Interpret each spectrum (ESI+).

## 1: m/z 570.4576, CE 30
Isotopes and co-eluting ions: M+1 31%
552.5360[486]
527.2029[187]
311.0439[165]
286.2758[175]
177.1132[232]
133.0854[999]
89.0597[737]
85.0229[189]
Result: C29H64NO9+; most likely C29H60O9 as [M+NH4]+. No structure assigned. This scan alone may not settle the call. Observed at 820 s.
Structure candidates for C29H60O9 [M+NH4]+, most likely first: CCCCCCCCCCCCCOCCOCCOCCOCCOCCOCCOCCOCCO (0.30) | CCCCCCCCCCCC(C)OCCOCCOCCOCCOCCOCCOCCOCCO (0.04) | CC(C)CCCCCCCCCCOCCOCCOCCOCCOCCOCCOCCOCCO (0.03) | none of these (0.63)
Peak assignments: 89.0597: C4H9O2+ | 133.0854: C6H13O3+

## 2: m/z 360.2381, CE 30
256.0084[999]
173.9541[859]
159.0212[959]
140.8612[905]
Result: Ion formula probably C18H34NO6+. This scan alone may not settle the call. Much of the strong signal is not assigned to this ion. The spectrum may be mixed. Observed at 820 s.

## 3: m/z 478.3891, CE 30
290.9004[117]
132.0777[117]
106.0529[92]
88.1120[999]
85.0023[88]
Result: Ion formula probably C29H52NO4+. The spectrum may be mixed. Observed at 820 s.
Peak assignments: 88.1120: C5H14N+

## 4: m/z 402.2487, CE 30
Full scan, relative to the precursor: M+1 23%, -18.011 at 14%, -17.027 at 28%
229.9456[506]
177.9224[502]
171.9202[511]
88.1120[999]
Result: Ion formula probably C20H36NO7+. Another ion of the same compound would help confirm this. Much of the strong signal is not assigned to this ion. Observed at 820 s.

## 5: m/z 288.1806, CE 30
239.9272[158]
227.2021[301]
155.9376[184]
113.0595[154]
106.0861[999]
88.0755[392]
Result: Composition C14H26NO5+; not identified further. This scan alone may not settle the call. The spectrum may be mixed. Observed at 820 s.
Peak assignments: 88.0755: C4H10NO+ | 106.0861: C4H12NO2+ (C10H14O3 lost) | 113.0595: C6H9O2+ (C8H17NO3 lost)

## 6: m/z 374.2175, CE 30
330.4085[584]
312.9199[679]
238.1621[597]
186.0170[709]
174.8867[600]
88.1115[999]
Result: Ion formula probably C18H32NO7+. This scan alone may not settle the call. Much of the strong signal is not assigned to this ion. The spectrum may be mixed. Observed at 820 s.

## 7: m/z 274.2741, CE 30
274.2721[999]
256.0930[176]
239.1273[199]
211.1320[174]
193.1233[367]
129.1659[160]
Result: Ion formula probably C16H36NO2+. Much of the strong signal is not assigned to this ion. The spectrum may be mixed. Observed at 820 s.

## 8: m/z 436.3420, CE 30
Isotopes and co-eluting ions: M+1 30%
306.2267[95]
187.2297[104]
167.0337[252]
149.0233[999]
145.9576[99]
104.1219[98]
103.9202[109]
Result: Ion formula probably C26H46NO4+. Class: Benzene and substituted derivatives. Observed at 821 s.
Structure candidates for C26H42O4 [M+NH4]+, most likely first: Dinonyl phthalate, CCCCCCCCCOC(=O)c1ccccc1C(=O)OCCCCCCCCC (0.17) | 2-octadecoxycarbonylbenzoic acid, CCCCCCCCCCCCCCCCCCOC(=O)c1ccccc1C(=O)O (0.05) | Octyl decyl phthalate, CCCCCCCCCCOC(=O)c1ccccc1C(=O)OCCCCCCCC (0.04) | none of these (0.74)
Peak assignments: 149.0233: C8H5O3+ | 167.0337: C8H7O4+

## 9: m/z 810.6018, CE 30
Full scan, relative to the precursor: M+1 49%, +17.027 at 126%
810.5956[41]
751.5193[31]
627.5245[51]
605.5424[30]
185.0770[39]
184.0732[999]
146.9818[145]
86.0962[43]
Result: C46H85NO8P+; most likely C46H84NO8P as [M+H]+. No structure assigned. Observed at 821 s.
Peak assignments: 86.0962: C5H12N+ | 184.0732: C5H15NO4P+ | 810.5956: C46H85NO8P+ precursor

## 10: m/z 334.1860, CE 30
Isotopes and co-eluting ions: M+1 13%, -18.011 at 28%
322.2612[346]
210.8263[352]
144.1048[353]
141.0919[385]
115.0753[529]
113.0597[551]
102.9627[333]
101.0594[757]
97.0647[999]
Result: Ion formula probably C15H28NO7+. This scan alone may not settle the call. Observed at 821 s.
Peak assignments: 97.0647: C6H9O+ | 101.0594: C5H9O2+ | 113.0597: C6H9O2+ | 115.0753: C6H11O2+

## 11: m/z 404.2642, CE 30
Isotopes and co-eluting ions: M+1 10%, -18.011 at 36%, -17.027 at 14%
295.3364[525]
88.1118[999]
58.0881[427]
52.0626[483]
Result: Ion formula probably C20H38NO7+. This scan alone may not settle the call. Much of the strong signal is not assigned to this ion. Observed at 821 s.

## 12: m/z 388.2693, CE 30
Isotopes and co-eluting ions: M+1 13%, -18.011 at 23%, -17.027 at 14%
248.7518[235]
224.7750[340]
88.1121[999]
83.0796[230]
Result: Ion formula probably C20H38NO6+. Observed at 821 s.
Structure candidates for C20H34O6 [M+NH4]+, most likely first: TXB2, CCCCCC(O)C=CC1OC(O)CC(O)C1CC=CCCCC(=O)O (0.14) | none of these (0.86)
Peak assignments: 88.1121: C5H14N+

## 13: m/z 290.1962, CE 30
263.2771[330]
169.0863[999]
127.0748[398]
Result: Ion formula probably C14H28NO5+. Much of the strong signal is not assigned to this ion. The spectrum may be mixed. Observed at 821 s.

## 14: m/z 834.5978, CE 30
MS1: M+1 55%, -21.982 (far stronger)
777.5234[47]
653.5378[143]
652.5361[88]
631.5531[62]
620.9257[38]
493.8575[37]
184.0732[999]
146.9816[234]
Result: Composition C48H85NO8P+; not identified further. This scan alone may not settle the call. Observed at 822 s.
Peak assignments: 184.0732: C5H15NO4P+ | 653.5378: C42H71NO4+•

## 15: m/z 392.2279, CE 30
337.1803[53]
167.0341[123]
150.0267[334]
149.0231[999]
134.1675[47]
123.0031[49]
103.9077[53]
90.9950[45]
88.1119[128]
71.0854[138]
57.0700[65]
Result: Ion formula probably C18H34NO8+. Another ion of the same compound would help confirm this. The spectrum may be mixed. Observed at 823 s.
Peak assignments: 57.0700: C4H9+ | 71.0854: C5H11+ | 88.1119: C5H14N+ | 149.0231: C8H5O3+ | 167.0341: C8H7O4+

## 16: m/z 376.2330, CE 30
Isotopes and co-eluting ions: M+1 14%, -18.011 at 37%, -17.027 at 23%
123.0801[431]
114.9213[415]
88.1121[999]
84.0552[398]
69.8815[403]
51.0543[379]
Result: Ion formula probably C18H34NO7+. This scan alone may not settle the call. Much of the strong signal is not assigned to this ion. Observed at 823 s.

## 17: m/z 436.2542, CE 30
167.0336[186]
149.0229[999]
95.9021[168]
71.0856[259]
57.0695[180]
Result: Fragments with one fitting formula: 71.0856 C5H11+, 57.0695 C4H9+. The spectrum may be mixed. Observed at 823 s.

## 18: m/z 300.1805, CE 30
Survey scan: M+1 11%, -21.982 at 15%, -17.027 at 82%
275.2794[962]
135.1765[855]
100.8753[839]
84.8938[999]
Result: Ion formula probably C15H26NO5+. Much of the strong signal is not assigned to this ion. Observed at 823 s.

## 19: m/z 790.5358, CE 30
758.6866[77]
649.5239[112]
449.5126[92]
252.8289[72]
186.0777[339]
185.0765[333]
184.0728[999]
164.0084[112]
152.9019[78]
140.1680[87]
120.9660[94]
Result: Ion formula probably C43H78NNaO8P+. This scan alone may not settle the call. The spectrum may be mixed. Observed at 823 s.
Peak assignments: 164.0084: C2H8NNaO4P+

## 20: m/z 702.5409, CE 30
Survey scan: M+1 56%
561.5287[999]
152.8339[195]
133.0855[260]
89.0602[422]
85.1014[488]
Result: Ion formula probably C39H77NO7P+. Observed at 823 s.

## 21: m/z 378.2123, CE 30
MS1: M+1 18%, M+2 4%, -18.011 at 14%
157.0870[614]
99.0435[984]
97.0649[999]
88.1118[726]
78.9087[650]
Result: Composition C17H32NO8+; not identified further. This scan alone may not settle the call. Observed at 824 s.
Peak assignments: 97.0649: C6H9O+ | 99.0435: C5H7O2+

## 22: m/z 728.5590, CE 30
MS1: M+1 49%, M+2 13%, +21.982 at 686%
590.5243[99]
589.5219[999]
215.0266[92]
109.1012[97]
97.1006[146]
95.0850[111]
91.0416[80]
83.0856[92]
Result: Ion formula probably C41H79NO7P+. Observed at 824 s.

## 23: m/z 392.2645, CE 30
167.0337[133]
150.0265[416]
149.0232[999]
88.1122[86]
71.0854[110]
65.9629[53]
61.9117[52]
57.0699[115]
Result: Fragments with one fitting formula: 88.1122 C5H14N+, 71.0854 C5H11+, 57.0699 C4H9+. The spectrum may be mixed. Observed at 824 s.

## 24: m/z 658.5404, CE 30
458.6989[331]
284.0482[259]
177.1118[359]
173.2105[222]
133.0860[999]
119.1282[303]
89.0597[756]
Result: C41H72NO5+; most likely C41H68O5 as [M+NH4]+. No structure assigned. This scan alone may not settle the call. The spectrum may be mixed. Observed at 824 s.

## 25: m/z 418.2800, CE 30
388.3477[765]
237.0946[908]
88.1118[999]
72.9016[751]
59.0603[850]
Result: Ion formula probably C21H40NO7+. This scan alone may not settle the call. Much of the strong signal is not assigned to this ion. The spectrum may be mixed. Observed at 825 s.

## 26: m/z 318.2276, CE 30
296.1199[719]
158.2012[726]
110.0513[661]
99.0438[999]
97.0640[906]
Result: Ion formula probably C16H32NO5+. This scan alone may not settle the call. Much of the strong signal is not assigned to this ion. The spectrum may be mixed. Observed at 825 s.

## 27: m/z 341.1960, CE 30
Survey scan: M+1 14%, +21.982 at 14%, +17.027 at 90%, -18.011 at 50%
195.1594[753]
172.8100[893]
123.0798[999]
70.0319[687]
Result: Ion formula probably C18H29O6+. This scan alone may not settle the call. Observed at 825 s.

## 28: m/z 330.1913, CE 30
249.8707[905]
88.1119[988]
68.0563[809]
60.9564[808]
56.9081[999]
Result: Ion formula probably C16H28NO6+. This scan alone may not settle the call. Much of the strong signal is not assigned to this ion. The spectrum may be mixed. Observed at 825 s.

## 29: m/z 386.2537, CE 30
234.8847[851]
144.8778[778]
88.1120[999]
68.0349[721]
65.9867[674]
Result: Ion formula probably C20H36NO6+. Much of the strong signal is not assigned to this ion. The spectrum may be mixed. Observed at 825 s.

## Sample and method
Species: Caenorhabditis elegans
Acquired on: Thermo Orbitrap ID-X Tribrid
Study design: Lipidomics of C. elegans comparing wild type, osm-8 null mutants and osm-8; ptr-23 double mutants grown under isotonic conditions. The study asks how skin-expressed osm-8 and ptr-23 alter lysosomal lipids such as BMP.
This injection: method: positive mode lipidomics, C18; genotype: osm-8(dr170) ptr-23(dr180) double mutant; material: whole worms (day 1 adults); medium: NGM plates with OP50, 51 mM NaCl; time: day 1 adult
Dataset: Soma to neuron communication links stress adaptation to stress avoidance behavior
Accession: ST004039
